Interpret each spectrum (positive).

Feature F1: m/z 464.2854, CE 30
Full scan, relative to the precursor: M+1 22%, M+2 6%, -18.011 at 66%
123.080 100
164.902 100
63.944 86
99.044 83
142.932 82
Best ion formula, uncertain: C22H42NO9+. This scan alone may not settle the call. Much of the strong signal is not assigned to this ion. Elutes at 28.0 min.

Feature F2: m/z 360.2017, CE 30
88.112 100 C5H14N+
99.044 83 C5H7O2+
184.218 82
57.052 73
78.977 68
Best ion formula, uncertain: C17H30NO7+. This scan alone may not settle the call. The spectrum may be mixed. Elutes at 28.0 min.

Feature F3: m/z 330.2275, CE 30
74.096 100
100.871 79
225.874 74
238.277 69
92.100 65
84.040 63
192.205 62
Best ion formula, uncertain: C17H32NO5+. Much of the strong signal is not assigned to this ion. The spectrum may be mixed. Elutes at 28.0 min.

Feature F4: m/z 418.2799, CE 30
88.112 100 C5H14N+
74.097 91 C4H12N+
59.060 69
123.080 59 C8H11O+
362.689 50
282.702 49
305.810 48
Best ion formula, uncertain: C21H40NO7+. This scan alone may not settle the call. The spectrum may be mixed. Elutes at 28.0 min.

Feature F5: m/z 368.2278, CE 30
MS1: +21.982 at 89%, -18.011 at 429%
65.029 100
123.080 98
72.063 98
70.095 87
Best ion formula, uncertain: C16H34NO8+. This ion alone may not settle the call. Much of the strong signal is not assigned to this ion. Elutes at 28.0 min.

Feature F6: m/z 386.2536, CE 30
88.112 100
74.096 31
127.076 27 C7H11O2+
59.060 25
Best ion formula, uncertain: C20H36NO6+. The spectrum may be mixed. Elutes at 28.0 min.

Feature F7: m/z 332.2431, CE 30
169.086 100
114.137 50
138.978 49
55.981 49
Best ion formula, uncertain: C17H34NO5+. This scan alone may not settle the call. Much of the strong signal is not assigned to this ion. The spectrum may be mixed. Elutes at 28.0 min.

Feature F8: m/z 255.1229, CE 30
111.044 100 C6H7O2+
97.066 77 C6H9O+
95.085 77 C7H11+
155.980 62
Best ion formula, uncertain: C13H19O5+. This scan alone may not settle the call. The spectrum may be mixed. Elutes at 28.0 min.

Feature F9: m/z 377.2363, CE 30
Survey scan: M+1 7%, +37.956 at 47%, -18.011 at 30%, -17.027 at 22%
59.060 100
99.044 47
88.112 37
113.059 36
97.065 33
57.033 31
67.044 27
Best ion formula, uncertain: C18H34NO7+. The selected precursor is its M+1 isotope peak. Elutes at 28.0 min.

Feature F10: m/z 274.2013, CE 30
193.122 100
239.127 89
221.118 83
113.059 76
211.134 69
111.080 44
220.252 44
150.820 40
Best ion formula, uncertain: C14H28NO4+. This spectrum alone may not be enough to confirm it. The spectrum may be mixed. Elutes at 28.0 min.

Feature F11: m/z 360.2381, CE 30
88.112 100 C5H14N+
59.060 56
171.986 50
113.095 48 C7H13O+
Best ion formula, uncertain: C18H34NO6+. This scan alone may not settle the call. The spectrum may be mixed. Elutes at 28.0 min.

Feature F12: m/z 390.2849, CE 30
88.112 100 C5H14N+
169.086 87 C9H13O3+
123.080 81 C8H11O+
149.023 66 C8H5O3+
97.064 55 C6H9O+
192.067 47
87.018 47
Best ion formula, uncertain: C20H40NO6+. This scan alone may not settle the call. The spectrum may be mixed. Elutes at 28.0 min.

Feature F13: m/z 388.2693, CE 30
88.112 100 C5H14N+
169.087 26
74.096 24 C4H12N+
57.969 21
129.878 19
249.855 18
141.090 17 C8H13O2+
101.909 17
205.092 17
Best ion formula, uncertain: C20H38NO6+. The spectrum may be mixed. Elutes at 28.0 min.

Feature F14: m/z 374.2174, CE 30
88.112 100 C5H14N+
74.096 68 C4H12N+
97.065 45 C6H9O+
123.080 38 C8H11O+
83.951 31
167.812 30
71.097 27
Best ion formula, uncertain: C18H32NO7+. This scan alone may not settle the call. The spectrum may be mixed. Elutes at 28.0 min.

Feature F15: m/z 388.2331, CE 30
88.112 100 C5H14N+
357.413 16
74.097 14 C4H12N+
52.003 14
Best ion formula, uncertain: C19H34NO7+. This scan alone may not settle the call. The spectrum may be mixed. Elutes at 28.0 min.

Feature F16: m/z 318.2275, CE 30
99.044 100 C5H7O2+
97.065 68 C6H9O+
101.059 57 C5H9O2+
115.075 57 C6H11O2+
109.101 39 C8H13+
125.097 32
123.079 30
157.085 28
201.822 25
Best ion formula, uncertain: C16H32NO5+. The spectrum may be mixed. Elutes at 28.0 min.

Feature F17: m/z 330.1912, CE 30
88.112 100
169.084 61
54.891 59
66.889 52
Ion formula C16H28NO6+; adduct and structure open. This scan alone may not settle the call. The spectrum may be mixed. Elutes at 28.0 min.

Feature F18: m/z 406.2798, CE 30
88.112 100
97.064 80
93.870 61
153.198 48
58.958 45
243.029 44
Best ion formula, uncertain: C20H40NO7+. This scan alone may not settle the call. Much of the strong signal is not assigned to this ion. The spectrum may be mixed. Elutes at 28.0 min.

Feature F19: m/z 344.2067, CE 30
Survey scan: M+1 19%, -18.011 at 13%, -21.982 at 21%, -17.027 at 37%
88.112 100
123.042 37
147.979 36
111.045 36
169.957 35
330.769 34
Best ion formula, uncertain: C17H30NO6+. This scan alone may not settle the call. Much of the strong signal is not assigned to this ion. Elutes at 28.0 min.

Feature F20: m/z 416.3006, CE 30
88.112 100 C5H14N+
97.064 61 C6H9O+
105.937 55
139.075 55 C8H11O2+
256.759 46
Best ion formula, uncertain: C22H42NO6+. The spectrum may be mixed. Elutes at 28.0 min.

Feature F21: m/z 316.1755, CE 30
111.044 100 C6H7O2+
88.112 93 C5H14N+
98.975 64
94.890 59
Best ion formula, uncertain: C15H26NO6+. The spectrum may be mixed. Elutes at 28.0 min.

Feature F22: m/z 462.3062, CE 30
88.112 100 C5H14N+
115.075 43 C6H11O2+
123.080 42 C8H11O+
101.059 42 C5H9O2+
102.128 41 C6H16N+
355.242 38
Best ion formula, uncertain: C23H44NO8+. This ion alone may not settle the call. The spectrum may be mixed. Elutes at 28.0 min.

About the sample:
Source: Caenorhabditis elegans
Instrument: Thermo Orbitrap ID-X Tribrid
Genotype: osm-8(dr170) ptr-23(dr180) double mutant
Material: whole worms (day 1 adults)
Medium: NGM plates with OP50, 51 mM NaCl
Method: positive mode lipidomics, C18
Time: day 1 adult
Run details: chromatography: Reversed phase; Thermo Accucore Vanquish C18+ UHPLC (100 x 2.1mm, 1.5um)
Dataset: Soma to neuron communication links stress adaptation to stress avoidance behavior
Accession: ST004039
